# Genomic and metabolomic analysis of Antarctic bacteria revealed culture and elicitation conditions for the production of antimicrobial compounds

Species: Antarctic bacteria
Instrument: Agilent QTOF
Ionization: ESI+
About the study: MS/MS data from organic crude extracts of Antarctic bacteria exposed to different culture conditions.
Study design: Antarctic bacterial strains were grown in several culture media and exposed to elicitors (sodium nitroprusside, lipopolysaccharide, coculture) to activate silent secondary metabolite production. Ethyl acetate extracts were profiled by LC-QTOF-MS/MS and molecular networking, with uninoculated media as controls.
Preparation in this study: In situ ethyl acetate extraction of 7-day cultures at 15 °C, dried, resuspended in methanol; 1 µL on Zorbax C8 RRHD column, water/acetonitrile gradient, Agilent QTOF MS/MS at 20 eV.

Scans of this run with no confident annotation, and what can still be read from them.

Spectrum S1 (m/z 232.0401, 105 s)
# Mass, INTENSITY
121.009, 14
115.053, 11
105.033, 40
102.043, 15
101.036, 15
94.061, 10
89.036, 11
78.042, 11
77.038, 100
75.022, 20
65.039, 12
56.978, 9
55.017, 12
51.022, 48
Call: Small ions: 65.039 C5H5+, 55.017 C3H3O+.

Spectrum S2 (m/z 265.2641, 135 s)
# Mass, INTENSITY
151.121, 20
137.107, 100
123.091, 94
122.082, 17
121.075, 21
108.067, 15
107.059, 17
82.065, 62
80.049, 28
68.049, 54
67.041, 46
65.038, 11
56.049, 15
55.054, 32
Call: Small ions: 56.049 C3H6N+, 55.054 C4H7+. Formula candidates: C17H33N2+, score 0.38.

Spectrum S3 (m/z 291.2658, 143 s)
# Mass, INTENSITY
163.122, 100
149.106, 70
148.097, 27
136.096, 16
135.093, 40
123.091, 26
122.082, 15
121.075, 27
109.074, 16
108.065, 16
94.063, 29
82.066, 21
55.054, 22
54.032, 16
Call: Small ions: 108.065 C3H10NO3+, 82.066 C5H8N+, 55.054 C4H7+.

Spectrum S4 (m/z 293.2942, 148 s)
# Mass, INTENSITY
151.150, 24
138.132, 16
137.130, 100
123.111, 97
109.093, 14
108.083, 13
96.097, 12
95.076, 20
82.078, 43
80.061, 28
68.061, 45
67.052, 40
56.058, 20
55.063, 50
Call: C19H37N2+; most likely C19H36N2 as [M+H]+. No structure assigned. Much of the strong signal is not assigned to this ion.

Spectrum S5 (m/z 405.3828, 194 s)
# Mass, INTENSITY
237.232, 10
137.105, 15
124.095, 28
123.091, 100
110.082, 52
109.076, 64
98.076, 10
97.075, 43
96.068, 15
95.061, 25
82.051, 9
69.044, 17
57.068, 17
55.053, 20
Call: Formula candidates: C26H49N2O+, score 0.62. The first would be C26H48N2O as [M+H]+. Under C26H49N2O+: fragments: 237.232 C15H29N2+, 137.105 C8H13N2+, 123.091 C7H11N2+, 109.076 C6H9N2+, 97.075 C5H9N2+, 95.061 C5H7N2+, 69.044 C3H5N2+, 57.068 C4H9+, 55.053 C4H7+.
